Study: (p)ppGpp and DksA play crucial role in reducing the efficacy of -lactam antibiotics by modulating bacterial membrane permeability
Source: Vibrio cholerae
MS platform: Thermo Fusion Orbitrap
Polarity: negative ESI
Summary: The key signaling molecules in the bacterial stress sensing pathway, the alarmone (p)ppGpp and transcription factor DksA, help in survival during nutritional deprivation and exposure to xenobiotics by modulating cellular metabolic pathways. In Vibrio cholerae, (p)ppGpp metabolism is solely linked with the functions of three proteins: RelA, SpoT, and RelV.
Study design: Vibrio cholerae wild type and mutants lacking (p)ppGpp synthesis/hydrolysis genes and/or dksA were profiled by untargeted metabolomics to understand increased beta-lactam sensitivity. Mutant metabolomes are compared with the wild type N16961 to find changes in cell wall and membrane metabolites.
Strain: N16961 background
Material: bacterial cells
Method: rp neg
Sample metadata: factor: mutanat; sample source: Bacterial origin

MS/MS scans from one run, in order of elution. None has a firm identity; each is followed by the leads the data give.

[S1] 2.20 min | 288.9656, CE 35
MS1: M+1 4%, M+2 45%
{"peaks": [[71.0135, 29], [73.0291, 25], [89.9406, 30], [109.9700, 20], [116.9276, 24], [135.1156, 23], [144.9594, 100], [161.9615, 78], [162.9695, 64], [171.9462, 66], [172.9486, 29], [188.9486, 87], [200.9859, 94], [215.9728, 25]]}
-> Reads as inorganic or metal-containing ion.

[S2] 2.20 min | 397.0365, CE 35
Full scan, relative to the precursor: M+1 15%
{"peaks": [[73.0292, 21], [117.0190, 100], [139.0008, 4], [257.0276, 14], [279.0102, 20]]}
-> No confident formula. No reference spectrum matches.

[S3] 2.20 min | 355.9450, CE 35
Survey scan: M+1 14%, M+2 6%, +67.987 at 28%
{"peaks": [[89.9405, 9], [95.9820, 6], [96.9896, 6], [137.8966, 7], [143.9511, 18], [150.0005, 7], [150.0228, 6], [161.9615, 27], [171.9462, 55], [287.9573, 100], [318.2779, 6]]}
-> Reads as inorganic or metal-containing ion.

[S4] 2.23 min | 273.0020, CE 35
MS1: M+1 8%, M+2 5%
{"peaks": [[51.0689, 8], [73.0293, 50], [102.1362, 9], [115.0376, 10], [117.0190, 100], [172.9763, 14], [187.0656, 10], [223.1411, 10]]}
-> Ranked ion formulas (unconfirmed): C6H10O10P- (score 0.77, explains 47%). Top candidate: [M-H]- of C6H11O10P. Assuming C6H10O10P-: peaks explained: 117.0190 C4H5O4-, 73.0293 C3H5O2-. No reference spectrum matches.

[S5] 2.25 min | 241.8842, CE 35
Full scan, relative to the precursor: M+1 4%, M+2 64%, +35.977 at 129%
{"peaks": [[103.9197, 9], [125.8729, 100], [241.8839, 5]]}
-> Reads as inorganic or metal-containing ion.

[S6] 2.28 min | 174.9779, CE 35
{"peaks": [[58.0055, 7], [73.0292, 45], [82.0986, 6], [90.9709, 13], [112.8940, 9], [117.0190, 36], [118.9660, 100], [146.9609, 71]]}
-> No confident formula. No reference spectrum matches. The spectrum may be mixed.

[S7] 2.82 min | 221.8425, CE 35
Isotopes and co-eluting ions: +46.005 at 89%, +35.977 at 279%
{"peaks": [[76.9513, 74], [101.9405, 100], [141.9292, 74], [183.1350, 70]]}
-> Reads as inorganic or metal-containing ion.

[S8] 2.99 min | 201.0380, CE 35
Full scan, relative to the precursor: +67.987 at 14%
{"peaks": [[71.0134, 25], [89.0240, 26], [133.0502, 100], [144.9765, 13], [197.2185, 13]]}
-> Likely formula C5H10O4 ([M-H+HCOONa]-, ion C6H10NaO6-). Another ion of the same compound would help confirm this.
Fragment ions: 133.0502 C5H9O4- (CHNaO2 lost); 89.0240 C3H5O3-; 71.0134 C3H3O2-

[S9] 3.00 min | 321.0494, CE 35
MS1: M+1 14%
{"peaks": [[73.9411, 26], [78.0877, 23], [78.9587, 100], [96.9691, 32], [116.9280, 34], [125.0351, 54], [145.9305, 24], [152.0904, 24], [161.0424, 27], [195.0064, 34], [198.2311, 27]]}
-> Likely formula C10H15N2O8P ([M-H]-, ion C10H14N2O8P-). This scan alone may not settle the call.
Fragment ions: 195.0064 C5H8O6P-; 125.0351 C5H5N2O2-; 96.9691 H2O4P-; 78.9587 O3P-
Structure candidates for C10H15N2O8P [M-H]-, most likely first: 0.28 Cc1cn(C2CC(OP(=O)(O)O)C(CO)O2)c(=O)[nH]c1=O; 0.24 Thymidine 5'-monophosphate, Cc1cn(C2CC(O)C(COP(=O)(O)O)O2)c(=O)nc1O; 0.48 something else

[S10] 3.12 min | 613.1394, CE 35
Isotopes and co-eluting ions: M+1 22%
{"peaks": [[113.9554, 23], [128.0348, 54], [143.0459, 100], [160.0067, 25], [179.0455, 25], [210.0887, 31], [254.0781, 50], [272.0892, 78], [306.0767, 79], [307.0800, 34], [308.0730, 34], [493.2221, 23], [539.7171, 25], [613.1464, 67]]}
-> Ranked ion formulas (unconfirmed): C20H30N4O16P- (score 0.50, explains 70%). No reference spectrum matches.

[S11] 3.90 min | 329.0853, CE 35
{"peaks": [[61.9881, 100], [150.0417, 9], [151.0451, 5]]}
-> No confident formula. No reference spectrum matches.

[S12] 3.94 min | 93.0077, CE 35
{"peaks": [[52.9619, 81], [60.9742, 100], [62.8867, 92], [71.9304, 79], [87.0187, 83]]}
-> Reads as inorganic or metal-containing ion.

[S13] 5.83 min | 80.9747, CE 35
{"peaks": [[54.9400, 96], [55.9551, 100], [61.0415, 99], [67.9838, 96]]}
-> Reads as inorganic or metal-containing ion.

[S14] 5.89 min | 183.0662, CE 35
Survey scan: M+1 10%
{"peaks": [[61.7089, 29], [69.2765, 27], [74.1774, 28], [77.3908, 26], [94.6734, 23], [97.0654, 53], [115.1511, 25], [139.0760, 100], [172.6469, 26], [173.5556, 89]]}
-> Likely formula C9H12O4 ([M-H]-, ion C9H11O4-). Much of the strong signal is not assigned to this ion.

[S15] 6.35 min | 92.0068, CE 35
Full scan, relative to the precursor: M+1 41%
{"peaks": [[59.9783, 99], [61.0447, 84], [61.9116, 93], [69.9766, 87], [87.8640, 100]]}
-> Reads as inorganic or metal-containing ion.

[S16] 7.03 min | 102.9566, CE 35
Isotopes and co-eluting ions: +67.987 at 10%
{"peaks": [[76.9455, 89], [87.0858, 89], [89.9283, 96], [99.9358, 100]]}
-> Reads as inorganic or metal-containing ion.

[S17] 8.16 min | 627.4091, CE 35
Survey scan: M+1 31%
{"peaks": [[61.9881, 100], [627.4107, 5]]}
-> No confident formula. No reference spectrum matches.

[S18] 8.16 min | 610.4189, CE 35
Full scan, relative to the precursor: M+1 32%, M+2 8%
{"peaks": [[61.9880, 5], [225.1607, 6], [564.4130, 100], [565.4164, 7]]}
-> Ion formula probably C31H56N5O7-.
Fragment ions: 564.4130 C30H54N5O5- (CH2O2 lost); 225.1607 C12H21N2O2-

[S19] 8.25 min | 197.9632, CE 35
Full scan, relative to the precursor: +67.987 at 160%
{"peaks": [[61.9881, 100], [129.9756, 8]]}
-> Ranked ion formulas (unconfirmed): C3H5NO5PS- (score 0.18, explains 43%). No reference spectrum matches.

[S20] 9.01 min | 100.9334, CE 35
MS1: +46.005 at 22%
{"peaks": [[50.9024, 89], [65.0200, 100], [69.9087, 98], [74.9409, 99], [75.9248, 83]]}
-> Reads as inorganic or metal-containing ion.

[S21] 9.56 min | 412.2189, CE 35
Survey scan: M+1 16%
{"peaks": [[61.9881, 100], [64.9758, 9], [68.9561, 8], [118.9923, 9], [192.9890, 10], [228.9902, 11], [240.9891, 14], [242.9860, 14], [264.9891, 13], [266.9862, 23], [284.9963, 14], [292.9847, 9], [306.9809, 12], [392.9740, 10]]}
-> Ranked ion formulas (unconfirmed): C17H34NO10- (score 0.36, explains 16%). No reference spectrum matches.

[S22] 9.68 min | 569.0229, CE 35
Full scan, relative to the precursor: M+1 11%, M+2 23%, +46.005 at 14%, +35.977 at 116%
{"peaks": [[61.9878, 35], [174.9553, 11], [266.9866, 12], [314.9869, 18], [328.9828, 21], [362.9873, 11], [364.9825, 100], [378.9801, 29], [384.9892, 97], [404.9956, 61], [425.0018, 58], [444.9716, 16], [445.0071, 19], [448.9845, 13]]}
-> Reads as inorganic or metal-containing ion.

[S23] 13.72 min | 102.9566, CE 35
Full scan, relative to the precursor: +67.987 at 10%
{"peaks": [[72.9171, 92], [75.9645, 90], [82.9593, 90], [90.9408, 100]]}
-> Reads as inorganic or metal-containing ion.
